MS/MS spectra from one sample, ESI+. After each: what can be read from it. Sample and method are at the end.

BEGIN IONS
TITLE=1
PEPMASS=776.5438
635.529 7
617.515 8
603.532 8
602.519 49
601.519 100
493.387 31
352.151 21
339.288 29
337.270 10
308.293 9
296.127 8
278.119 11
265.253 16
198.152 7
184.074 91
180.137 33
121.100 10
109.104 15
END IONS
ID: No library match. Formula: undetermined. RT = 514 s

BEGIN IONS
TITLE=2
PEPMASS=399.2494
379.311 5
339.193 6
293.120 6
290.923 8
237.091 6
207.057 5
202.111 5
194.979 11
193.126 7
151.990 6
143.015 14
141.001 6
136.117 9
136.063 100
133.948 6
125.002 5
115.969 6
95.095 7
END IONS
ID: Best ion formula, uncertain: C18H40O7P+. This ion alone may not settle the call. RT = 377 s

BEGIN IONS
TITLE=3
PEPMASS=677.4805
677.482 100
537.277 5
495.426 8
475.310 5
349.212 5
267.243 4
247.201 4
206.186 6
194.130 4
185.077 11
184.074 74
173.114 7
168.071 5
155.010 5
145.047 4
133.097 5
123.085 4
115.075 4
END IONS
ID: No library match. Formula: undetermined. Fragments with one fitting formula: 133.097 C5H13N2O2+. RT = 437 s

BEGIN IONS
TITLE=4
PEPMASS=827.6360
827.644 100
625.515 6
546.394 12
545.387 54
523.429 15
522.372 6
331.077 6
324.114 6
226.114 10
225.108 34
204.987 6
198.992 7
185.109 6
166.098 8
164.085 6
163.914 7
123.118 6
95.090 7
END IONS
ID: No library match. Formula: undetermined. Fragments with one fitting formula: 166.098 C8H12N3O+, 123.118 C9H15+. RT = 631 s

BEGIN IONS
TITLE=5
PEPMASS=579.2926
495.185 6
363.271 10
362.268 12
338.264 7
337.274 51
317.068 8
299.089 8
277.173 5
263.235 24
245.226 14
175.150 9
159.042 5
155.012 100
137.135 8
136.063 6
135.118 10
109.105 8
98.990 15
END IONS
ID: Best ion formula, uncertain: C27H48O11P+. This ion alone may not settle the call. Estimated probability 0.76. RT = 336 s.
Fragment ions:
m/z 135.118 C10H15+
m/z 155.012 C3H8O5P+
m/z 159.042 C3H12O5P+
m/z 175.150 C13H19+
m/z 299.089 C10H20O8P+
m/z 317.068 C16H13O7+
m/z 337.274 C21H37O3+
m/z 363.271 C26H35O+

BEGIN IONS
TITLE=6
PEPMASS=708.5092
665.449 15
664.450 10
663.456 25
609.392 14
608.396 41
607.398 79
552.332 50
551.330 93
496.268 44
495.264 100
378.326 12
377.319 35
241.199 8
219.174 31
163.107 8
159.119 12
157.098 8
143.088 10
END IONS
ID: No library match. Formula: undetermined. Precursor loses C2H7N to 663.456. Fragments with one fitting formula: 157.098 C7H13N2O2+. RT = 645 s

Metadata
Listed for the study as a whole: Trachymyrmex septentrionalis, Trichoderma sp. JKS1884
MS platform: maXis
Time: day 0
Treatment: Trichoderma sp. JKS1884
Material: ants
Extract: dichloromethane:methanol 2:1
Study: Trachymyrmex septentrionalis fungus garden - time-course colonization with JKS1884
